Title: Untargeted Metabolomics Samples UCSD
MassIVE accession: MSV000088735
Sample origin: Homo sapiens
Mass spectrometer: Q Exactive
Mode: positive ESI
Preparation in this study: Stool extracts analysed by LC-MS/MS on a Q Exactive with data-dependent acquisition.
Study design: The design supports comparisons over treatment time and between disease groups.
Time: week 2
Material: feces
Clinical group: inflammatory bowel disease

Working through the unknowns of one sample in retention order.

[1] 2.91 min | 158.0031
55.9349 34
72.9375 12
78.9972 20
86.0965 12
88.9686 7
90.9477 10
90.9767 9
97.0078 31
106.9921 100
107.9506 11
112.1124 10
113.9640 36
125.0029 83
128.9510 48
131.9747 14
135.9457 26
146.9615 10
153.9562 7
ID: No formula scored well. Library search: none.

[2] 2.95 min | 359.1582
86.0965 100 C5H12N+
87.0999 8
101.0710 2
132.1022 3
146.1179 3
187.1445 13 C9H19N2O2+
199.1810 35
200.1845 8
201.1056 2
204.0636 6 C9H11NNaO3+
215.1395 2
227.1755 12
228.1793 3
245.1860 6
359.1579 17 C17H24N2NaO5+ (precursor)
ID: Likely formula C17H24N2O5 ([M+Na]+, ion C17H24N2NaO5+).

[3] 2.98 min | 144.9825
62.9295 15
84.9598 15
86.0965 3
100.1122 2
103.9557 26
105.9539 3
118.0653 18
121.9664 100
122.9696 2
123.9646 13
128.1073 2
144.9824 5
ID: Reads as inorganic or metal-containing ion.

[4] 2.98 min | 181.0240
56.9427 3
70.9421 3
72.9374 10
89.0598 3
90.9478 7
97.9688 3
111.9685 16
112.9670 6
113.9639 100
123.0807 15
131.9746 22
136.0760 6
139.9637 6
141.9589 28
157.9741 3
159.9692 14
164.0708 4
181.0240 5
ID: Reads as inorganic or metal-containing ion.

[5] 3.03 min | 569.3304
70.0654 43 C4H8N+
72.0811 21 C4H10N+
84.0446 14 C4H6NO+
84.0810 11 C5H10N+
86.0965 100 C5H12N+
91.8917 14
93.0688 8
101.0711 47 C4H9N2O+
110.0714 8 C5H8N3+
118.0862 9 C5H12NO2+
120.0811 19 C8H10N+
136.0762 8 C8H10NO+
183.1133 20 C9H15N2O2+
211.1078 9 C10H15N2O3+
229.1545 38 C11H21N2O3+
242.1499 13 C11H20N3O3+
313.2240 8 C15H29N4O3+
339.1659 31 C15H23N4O5+
ID: Likely formula C26H44N6O8 ([M+H]+, ion C26H45N6O8+).
Chance of each structure for C26H44N6O8 [M+H]+: CCC(C)C(NC(=O)C(CCC(N)=O)NC(=O)C(NC(=O)C1CCC(=O)N1)C(C)C)C(=O)NC(C(=O)O)C(C)C (in silico) 6%; CC(C)CC(NC(=O)C(CCC(N)=O)NC(=O)C(NC(=O)C1CCC(=O)N1)C(C)C)C(=O)NC(C(=O)O)C(C)C (in silico) 5%; none of these 89%

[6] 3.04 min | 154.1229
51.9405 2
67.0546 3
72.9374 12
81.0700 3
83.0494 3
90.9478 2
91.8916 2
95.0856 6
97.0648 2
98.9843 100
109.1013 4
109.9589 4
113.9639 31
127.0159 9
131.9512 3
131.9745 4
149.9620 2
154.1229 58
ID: Best ion formula, uncertain: C9H16NO+. Much of the strong signal is not assigned to this ion.

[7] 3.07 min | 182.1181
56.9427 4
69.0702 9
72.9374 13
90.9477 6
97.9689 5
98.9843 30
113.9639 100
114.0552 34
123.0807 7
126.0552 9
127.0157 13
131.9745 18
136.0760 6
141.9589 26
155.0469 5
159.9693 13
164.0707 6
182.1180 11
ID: The ion is C10H16NO2+. May be an in-source fragment. Much of the strong signal is not assigned to this ion.

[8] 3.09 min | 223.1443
72.0811 10 C4H10N+
113.9639 31
120.0811 12 C8H10N+
122.0966 19 C8H12N+
128.1072 14 C7H14NO+ (C5H5NO lost)
136.1124 34 C9H14N+ (C3H5NO2 lost)
137.9645 9
139.1234 35 C8H15N2+ (C4H4O2 lost)
141.9589 51
153.1389 22 C9H17N2+ (C3H2O2 lost)
155.9749 18
156.9827 7
159.9693 23
166.0864 8 C9H12NO2+ (C3H7N lost)
177.9568 9
195.1497 100 C11H19N2O+ (CO lost)
196.1534 15
200.9728 11
ID: Best ion formula, uncertain: C12H19N2O2+.
